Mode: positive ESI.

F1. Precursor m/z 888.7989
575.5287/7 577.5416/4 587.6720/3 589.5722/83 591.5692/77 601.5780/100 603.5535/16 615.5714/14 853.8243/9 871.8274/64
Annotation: Tentative composition C56H106NO6+. (p = 0.78). RT = 1686 s.
Peak formulas, by exact mass: 591.5692 C39H75O3+ | 603.5535 C36H75O6+ | 615.5714 C41H75O3+

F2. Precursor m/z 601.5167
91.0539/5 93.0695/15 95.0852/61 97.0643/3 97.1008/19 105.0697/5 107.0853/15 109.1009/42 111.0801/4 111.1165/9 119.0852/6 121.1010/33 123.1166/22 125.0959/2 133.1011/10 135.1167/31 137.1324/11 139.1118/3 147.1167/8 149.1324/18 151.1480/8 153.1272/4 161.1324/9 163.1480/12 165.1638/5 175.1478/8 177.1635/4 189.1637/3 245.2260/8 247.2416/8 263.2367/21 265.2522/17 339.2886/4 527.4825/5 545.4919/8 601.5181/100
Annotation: Likely formula C39H70O5 ([M+H-H2O]+, ion C39H69O4+). (p = 0.85). RT = 1675 s.
Peak formulas, by exact mass: 91.0539 C7H7+ | 93.0695 C7H9+ | 95.0852 C7H11+ | 97.0643 C6H9O+ | 97.1008 C7H13+ | 105.0697 C8H9+ | 107.0853 C8H11+ | 109.1009 C8H13+ | 111.0801 C7H11O+ | 111.1165 C8H15+ | 119.0852 C9H11+ | 121.1010 C9H13+ | 123.1166 C9H15+ | 125.0959 C8H13O+ | 133.1011 C10H13+ | 135.1167 C10H15+ | 137.1324 C10H17+ | 139.1118 C9H15O+ | 147.1167 C11H15+ | 149.1324 C11H17+ | 151.1480 C11H19+ | 153.1272 C10H17O+ | 161.1324 C12H17+ | 163.1480 C12H19+ | 165.1638 C12H21+ | 175.1478 C13H19+ | 177.1635 C13H21+ | 189.1637 C14H21+ | 245.2260 C18H29+ | 247.2416 C18H31+ | 263.2367 C18H31O+ | 265.2522 C18H33O+ | 339.2886 C21H39O3+ | 527.4825 C36H63O2+ (C3H6O2 lost) | 545.4919 C36H65O3+ (C3H4O lost) | 601.5181 C39H69O4+ precursor

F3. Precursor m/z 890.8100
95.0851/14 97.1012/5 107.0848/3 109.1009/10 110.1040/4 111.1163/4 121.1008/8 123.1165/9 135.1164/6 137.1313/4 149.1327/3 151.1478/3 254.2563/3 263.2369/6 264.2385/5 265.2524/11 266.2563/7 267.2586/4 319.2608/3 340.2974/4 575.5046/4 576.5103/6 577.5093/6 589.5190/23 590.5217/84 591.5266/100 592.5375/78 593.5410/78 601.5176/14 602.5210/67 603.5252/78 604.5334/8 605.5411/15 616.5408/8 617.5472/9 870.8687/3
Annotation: Composition C56H106NO6+; not identified further. The selected precursor is its M+2 isotope peak. RT = 1684 s

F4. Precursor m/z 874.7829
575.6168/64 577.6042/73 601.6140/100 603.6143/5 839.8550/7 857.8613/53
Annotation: Tentative composition C55H104NO6+. RT = 1673 s

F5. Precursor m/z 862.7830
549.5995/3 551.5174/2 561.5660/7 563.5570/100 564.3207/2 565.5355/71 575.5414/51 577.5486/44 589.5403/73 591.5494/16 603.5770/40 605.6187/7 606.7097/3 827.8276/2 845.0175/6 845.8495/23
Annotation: Tentative composition C54H104NO6+. RT = 1686 s

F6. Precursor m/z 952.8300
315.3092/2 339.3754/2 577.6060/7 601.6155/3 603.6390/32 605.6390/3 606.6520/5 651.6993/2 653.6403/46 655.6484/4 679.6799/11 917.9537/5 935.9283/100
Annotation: Composition C61H110NO6+; not identified further. A better scan would help confirm this. Some main peaks are unassigned, so the spectrum may be mixed. RT = 1680 s

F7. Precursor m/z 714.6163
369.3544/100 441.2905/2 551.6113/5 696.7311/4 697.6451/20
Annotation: Tentative composition C49H80NO2+. A better scan would help confirm this. RT = 1684 s

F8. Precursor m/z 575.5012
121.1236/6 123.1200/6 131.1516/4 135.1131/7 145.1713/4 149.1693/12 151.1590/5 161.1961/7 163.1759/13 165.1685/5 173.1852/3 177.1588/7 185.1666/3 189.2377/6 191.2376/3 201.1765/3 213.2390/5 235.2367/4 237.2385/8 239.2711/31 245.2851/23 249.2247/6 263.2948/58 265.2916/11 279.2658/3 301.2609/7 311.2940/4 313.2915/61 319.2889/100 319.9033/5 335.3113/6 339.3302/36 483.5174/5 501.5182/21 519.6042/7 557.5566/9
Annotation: Composition C37H67O4+; not identified further. A better scan would help confirm this. RT = 1676 s

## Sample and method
Source: Homo sapiens
Mass spectrometer: LTQ Velos ETD
Run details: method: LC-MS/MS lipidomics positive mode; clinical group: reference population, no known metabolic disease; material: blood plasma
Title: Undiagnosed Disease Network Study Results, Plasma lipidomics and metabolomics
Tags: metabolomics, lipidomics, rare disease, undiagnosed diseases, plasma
